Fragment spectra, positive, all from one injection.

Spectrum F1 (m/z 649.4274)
149.064/4,191.194/4,266.180/4,305.125/6,307.262/5 <C20H35O2+>,308.268/4,337.103/100,338.106/17,339.111/7,348.775/4,500.289/4,531.371/5,545.165/4,649.428/35 <C32H66KO10+ precursor>
Annotation: Best ion formula, uncertain: C32H66KO10+. This ion alone may not settle the call. Elutes at 7.3 min.

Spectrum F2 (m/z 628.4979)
89.057/3 <C4H9O2+>,133.086/5 <C6H13O3+>,177.112/7 <C8H17O4+>,221.138/6 <C10H21O5+>,265.163/3 <C12H25O6+>,285.276/8 <C18H37O2+>,329.302/3 <C20H41O3+>,371.225/3 <C16H35O9+>,415.253/5 <C18H39O10+>,567.443/3 <C30H63O9+ (loss of C2H7NO)>,611.472/46 <C32H67O10+ (loss of NH3)>,612.473/8,613.479/4,628.497/100 <C32H70NO10+ precursor>
Annotation: Ion C32H70NO10+, likely [M+NH4]+ of C32H66O10; structure open. Likely class: Organooxygen compounds. Elutes at 7.3 min.
Ranked candidates for C32H66O10 [M+NH4]+: CCCCCCCCCCCCCCOCCOCCOCCOCCOCCOCCOCCOCCOCCO: 53% | other: 47%

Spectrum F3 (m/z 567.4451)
133.085/100 <C6H13O3+>,134.088/16,159.102/20 <C8H15O3+>,177.112/63 <C8H17O4+>,221.138/20 <C10H21O5+>,222.140/21,241.256/15,265.161/15 <C12H25O6+>,285.280/66 <C18H37O2+>,329.304/29 <C20H41O3+>,330.305/16,371.226/60 <C16H35O9+>,372.224/15,567.444/92 <C30H63O9+ precursor>
Annotation: Best ion formula, uncertain: C30H63O9+. Elutes at 7.3 min.
Ranked candidates for C30H62O9 [M+H]+: CCCCCCCCCCCCCCOCCOCCOCCOCCOCCOCCOCCOCCO: 44% | CC(C)(C)OCCCCCCCCCCCCOCCOCCOCCOCCOCCOCCOCCO: 4% | other: 52%

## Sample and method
Organism: Homo sapiens
Instrument: maXis
Study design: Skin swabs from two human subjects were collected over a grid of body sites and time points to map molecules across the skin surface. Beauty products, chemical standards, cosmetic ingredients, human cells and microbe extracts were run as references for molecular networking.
Material: skin swab
Project: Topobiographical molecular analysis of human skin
